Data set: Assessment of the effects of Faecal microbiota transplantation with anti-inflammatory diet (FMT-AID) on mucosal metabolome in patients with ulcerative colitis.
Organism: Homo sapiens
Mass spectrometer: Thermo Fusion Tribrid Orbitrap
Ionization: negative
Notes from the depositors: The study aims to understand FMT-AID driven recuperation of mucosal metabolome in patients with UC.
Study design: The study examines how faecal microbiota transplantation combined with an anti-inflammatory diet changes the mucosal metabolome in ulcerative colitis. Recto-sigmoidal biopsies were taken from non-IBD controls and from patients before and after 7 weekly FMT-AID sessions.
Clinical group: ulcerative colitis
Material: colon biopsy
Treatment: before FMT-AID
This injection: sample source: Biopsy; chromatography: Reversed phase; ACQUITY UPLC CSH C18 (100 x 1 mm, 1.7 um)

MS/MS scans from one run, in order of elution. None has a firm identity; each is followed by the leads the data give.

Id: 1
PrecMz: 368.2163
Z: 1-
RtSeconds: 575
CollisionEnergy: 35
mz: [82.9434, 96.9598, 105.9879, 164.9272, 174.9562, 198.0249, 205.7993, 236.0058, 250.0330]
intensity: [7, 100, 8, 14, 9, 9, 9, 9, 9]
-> Tentative composition C20H31O6-. The selected precursor is its M+1 isotope peak.

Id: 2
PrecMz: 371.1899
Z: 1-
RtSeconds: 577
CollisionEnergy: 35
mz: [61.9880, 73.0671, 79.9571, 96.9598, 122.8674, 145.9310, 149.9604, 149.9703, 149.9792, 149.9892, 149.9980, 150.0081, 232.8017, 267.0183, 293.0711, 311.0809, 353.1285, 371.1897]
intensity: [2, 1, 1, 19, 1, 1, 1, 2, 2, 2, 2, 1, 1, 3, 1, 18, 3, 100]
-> Tentative composition C19H31O5S-. Another ion of the same compound would help confirm this.

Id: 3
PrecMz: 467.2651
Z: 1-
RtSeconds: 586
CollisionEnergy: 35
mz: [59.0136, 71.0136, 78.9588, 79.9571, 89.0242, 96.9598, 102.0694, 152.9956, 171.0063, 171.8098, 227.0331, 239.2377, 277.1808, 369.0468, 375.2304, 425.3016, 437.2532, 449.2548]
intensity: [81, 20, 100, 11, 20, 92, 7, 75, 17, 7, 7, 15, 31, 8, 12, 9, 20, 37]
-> Composition C25H39O8-; not identified further. A better scan would help confirm this.
